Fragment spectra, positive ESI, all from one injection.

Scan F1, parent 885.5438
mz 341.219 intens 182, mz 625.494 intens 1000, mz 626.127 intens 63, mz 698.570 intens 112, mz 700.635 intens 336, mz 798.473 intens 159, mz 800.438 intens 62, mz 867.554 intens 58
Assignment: Ion C47H82O13P+, likely [M+H]+ of C47H81O13P; structure open. Likely class: Glycerophospholipids. A better scan would help confirm this. (p = 0.89). Retention time: 41.5 min.

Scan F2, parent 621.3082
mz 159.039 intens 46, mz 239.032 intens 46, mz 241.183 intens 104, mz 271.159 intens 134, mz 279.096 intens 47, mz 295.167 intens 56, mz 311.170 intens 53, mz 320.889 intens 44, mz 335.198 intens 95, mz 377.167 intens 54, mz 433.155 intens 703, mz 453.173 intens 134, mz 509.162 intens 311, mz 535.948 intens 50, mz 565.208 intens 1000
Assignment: Composition C33H51O7P2+; not identified further. A better scan would help confirm this. Retention time: 40.3 min.

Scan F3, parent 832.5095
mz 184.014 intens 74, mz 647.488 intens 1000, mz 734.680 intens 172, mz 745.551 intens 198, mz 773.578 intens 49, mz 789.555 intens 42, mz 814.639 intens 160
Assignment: Composition C46H75NO10P+; not identified further. A better scan would help confirm this. (p = 0.92). Retention time: 40.6 min.
Assigned peaks: 647.488 C39H67O7+

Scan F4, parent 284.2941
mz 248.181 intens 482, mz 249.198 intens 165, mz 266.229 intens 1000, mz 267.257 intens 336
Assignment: Ion formula probably C18H38NO+. Much of the strong signal is not assigned to this ion. Retention time: 40.3 min.

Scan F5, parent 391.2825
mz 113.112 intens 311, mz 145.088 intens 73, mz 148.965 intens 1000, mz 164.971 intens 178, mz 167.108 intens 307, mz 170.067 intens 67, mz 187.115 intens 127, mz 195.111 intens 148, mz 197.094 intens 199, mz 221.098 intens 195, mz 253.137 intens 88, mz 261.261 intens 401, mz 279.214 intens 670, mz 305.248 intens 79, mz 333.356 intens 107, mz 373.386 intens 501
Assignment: Ion formula probably C24H39O4+. A better scan would help confirm this. Much of the strong signal is not assigned to this ion. Retention time: 41.2 min.

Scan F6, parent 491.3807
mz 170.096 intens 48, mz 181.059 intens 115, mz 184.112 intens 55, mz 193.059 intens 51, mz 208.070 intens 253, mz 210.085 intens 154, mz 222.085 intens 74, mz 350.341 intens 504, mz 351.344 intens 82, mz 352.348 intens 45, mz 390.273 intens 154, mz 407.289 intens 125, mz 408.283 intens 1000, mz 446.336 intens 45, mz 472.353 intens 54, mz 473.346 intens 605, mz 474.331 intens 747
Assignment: Ion formula probably C29H51N2O4+. A better scan would help confirm this. Retention time: 41.6 min.

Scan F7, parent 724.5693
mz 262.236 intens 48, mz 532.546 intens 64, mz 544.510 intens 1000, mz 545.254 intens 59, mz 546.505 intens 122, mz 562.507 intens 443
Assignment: Likely the lipid HexCer 36:3;O2 (C42H77NO8, [M+H]+). (p = 0.70). Retention time: 41.7 min.
Assigned peaks: 546.505 C39H64N+ | 544.510 C36H66NO2+ | 532.546 C36H70NO+ | 262.236 C14H32NO3+

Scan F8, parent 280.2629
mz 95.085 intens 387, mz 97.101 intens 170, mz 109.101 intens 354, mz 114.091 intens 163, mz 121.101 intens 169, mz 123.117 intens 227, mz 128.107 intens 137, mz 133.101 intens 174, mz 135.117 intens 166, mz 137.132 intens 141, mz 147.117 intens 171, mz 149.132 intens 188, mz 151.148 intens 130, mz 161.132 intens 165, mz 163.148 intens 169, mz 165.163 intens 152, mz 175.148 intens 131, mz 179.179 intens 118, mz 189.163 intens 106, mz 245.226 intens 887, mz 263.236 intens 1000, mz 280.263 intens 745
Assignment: Ion C18H34NO+, likely [M+H]+ of C18H33NO; structure open. Likely class: Fatty Acyls. (p = 0.87). Retention time: 41.0 min.
Assigned peaks: 280.263 C18H34NO+ (precursor) | 263.236 C18H31O+ | 245.226 C18H29+ | 179.179 C13H23+ | 165.163 C12H21+ | 163.148 C12H19+ | 151.148 C11H19+ | 149.132 C11H17+ | 147.117 C11H15+ | 137.132 C10H17+ | 135.117 C10H15+ | 133.101 C10H13+ | 128.107 C7H14NO+ | 123.117 C9H15+ | 121.101 C9H13+ | 114.091 C6H12NO+ | 109.101 C8H13+ | 97.101 C7H13+ | 95.085 C7H11+

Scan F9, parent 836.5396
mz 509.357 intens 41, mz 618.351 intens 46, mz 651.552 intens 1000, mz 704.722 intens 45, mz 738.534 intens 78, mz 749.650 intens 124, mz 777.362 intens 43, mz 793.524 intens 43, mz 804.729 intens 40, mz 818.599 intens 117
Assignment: Ion formula probably C46H79NO10P+. A better scan would help confirm this. (p = 0.76). Retention time: 41.3 min.
Assigned peaks: 651.552 C40H75O6+ | 509.357 C26H54O7P+

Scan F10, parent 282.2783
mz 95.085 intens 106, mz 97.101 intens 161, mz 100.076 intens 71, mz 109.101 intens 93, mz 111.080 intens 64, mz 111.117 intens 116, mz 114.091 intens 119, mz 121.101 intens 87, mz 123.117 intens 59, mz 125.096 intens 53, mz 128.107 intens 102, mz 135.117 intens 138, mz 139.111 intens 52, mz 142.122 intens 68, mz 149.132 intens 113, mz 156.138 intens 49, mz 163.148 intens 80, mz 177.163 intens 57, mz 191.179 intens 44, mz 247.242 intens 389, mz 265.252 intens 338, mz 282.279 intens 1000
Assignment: Tentatively the lipid FA 18:1 amide (C18H35NO, [M+H]+). (p = 0.53). Retention time: 41.0 min.
Assigned peaks: 282.279 C18H36NO+ (precursor) | 265.252 C18H33O+ | 247.242 C18H31+ | 156.138 C9H18NO+ | 149.132 C11H17+ | 142.122 C8H16NO+ | 139.111 C9H15O+ | 135.117 C10H15+ | 128.107 C7H14NO+ | 125.096 C8H13O+ | 123.117 C9H15+ | 121.101 C9H13+ | 114.091 C6H12NO+ | 111.117 C8H15+ | 111.080 C7H11O+ | 109.101 C8H13+ | 100.076 C5H10NO+ | 97.101 C7H13+ | 95.085 C7H11+

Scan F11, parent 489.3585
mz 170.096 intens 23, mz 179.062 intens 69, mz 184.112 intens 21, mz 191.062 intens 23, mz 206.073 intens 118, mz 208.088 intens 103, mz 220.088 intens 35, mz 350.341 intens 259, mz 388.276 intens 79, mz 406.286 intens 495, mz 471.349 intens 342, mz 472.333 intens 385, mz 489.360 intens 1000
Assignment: Mass differences fit NH3 to 472.333, H2O to 471.349. Formula candidates: C30H50ClN2O+, score 0.13. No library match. Retention time: 41.4 min.

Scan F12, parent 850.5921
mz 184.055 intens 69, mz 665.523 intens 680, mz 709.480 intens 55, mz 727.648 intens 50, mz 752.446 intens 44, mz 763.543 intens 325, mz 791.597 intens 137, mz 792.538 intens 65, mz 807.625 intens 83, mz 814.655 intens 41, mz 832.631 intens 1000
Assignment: Ion formula probably C48H85NO9P+. A better scan would help confirm this. Retention time: 41.6 min.

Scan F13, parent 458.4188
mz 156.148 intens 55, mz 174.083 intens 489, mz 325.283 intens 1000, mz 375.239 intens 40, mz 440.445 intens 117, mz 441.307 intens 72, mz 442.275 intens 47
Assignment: Composition C27H56NO4+; not identified further. A better scan would help confirm this. Much of the strong signal is not assigned to this ion. Retention time: 40.7 min.

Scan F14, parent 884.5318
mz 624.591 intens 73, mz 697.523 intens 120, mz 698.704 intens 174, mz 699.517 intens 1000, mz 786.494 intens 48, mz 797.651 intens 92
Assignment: Ion formula probably C46H78NO15+. A better scan would help confirm this. (p = 0.77). Retention time: 40.4 min.
Assigned peaks: 699.517 C43H71O7+ | 697.523 C40H73O9+

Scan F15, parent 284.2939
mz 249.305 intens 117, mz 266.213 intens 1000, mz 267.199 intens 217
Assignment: Ion formula probably C18H38NO+. Much of the strong signal is not assigned to this ion. Retention time: 41.4 min.

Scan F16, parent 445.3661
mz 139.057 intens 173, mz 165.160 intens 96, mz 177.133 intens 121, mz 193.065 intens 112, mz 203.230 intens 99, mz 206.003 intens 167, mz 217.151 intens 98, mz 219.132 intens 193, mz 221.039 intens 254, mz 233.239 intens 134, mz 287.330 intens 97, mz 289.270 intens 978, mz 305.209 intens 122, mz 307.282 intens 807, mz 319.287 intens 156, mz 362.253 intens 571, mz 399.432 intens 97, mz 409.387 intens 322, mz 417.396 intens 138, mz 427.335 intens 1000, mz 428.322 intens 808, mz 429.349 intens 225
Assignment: Ion formula probably C29H49O3+. A better scan would help confirm this. Much of the strong signal is not assigned to this ion. Retention time: 40.6 min.

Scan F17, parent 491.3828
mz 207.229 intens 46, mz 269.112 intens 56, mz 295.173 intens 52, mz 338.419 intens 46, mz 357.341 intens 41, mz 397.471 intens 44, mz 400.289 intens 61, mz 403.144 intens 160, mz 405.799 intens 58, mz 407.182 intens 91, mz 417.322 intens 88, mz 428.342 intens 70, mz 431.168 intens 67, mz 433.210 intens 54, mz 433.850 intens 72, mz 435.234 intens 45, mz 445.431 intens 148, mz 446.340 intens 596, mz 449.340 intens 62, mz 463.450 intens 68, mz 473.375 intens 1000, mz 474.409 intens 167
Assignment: Ion formula probably C29H51N2O4+. (p = 0.57). Retention time: 40.6 min.
Assigned peaks: 473.375 C29H49N2O3+ | 446.340 C28H46O4+•

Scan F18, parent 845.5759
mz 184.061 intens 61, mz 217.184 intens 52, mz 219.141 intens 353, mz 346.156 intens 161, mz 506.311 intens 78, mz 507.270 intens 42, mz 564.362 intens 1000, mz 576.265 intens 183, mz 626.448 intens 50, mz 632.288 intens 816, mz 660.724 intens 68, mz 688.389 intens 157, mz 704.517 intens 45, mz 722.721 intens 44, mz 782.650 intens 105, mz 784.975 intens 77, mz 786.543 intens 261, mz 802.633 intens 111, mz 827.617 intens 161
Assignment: Ion formula probably C48H82N2O8P+. A better scan would help confirm this. Retention time: 41.0 min.

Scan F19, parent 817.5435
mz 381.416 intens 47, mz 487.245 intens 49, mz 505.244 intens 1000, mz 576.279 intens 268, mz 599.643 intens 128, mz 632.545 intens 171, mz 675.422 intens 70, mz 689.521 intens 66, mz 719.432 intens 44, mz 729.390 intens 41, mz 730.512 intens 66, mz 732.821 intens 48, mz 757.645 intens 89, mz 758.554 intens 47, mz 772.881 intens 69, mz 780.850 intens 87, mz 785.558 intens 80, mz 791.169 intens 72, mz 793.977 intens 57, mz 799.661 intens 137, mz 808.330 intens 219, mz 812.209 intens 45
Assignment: Ion C48H73N4O7+, likely [M+NH4]+ of C48H69N3O7; structure open. This ion alone may not settle the call. (p = 0.79). Retention time: 41.0 min.
Assigned peaks: 730.512 C45H68N3O5+ | 675.422 C42H59O7+ | 505.244 C28H33N4O5+

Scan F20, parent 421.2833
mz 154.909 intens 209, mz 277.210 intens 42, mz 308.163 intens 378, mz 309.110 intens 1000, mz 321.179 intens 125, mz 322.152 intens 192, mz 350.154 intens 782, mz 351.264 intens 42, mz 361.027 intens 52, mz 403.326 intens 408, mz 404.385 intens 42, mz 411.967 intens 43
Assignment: Composition C27H37N2O2+; not identified further. A better scan would help confirm this. Retention time: 41.0 min.

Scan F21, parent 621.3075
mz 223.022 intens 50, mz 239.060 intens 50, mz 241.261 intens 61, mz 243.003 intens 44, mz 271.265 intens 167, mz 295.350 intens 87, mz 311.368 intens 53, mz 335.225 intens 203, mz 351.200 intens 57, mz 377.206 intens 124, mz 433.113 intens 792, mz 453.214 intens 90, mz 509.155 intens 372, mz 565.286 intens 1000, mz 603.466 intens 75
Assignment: Composition C33H51O7P2+; not identified further. A better scan would help confirm this. Retention time: 41.4 min.

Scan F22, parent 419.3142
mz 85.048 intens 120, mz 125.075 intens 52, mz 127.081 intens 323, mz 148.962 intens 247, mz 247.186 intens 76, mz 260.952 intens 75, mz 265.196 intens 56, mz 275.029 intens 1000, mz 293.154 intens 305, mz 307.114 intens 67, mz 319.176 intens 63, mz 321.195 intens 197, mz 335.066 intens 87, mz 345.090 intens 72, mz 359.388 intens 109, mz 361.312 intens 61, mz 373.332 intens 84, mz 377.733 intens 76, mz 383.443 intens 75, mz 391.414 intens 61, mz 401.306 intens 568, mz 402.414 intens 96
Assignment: Ion formula probably C26H43O4+. Retention time: 40.4 min.

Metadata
Species: Mus musculus
Instrument: LTQ Orbitrap Velos
Preparation in this study: MPLEx chloroform/methanol extraction of homogenized cortex, lipid phase analysed by reversed-phase LC-MS/MS (C18 HSS T3 150 mm column), positive mode, LTQ Orbitrap Velos.
Sample: method: LC-MS/MS lipidomics, positive mode, C18 150 mm; treatment: mock (PBS); strain: C57BL/6J; material: brain cortex; time: 1 days; extract: MPLEx chloroform/methanol, lipid phase
Study: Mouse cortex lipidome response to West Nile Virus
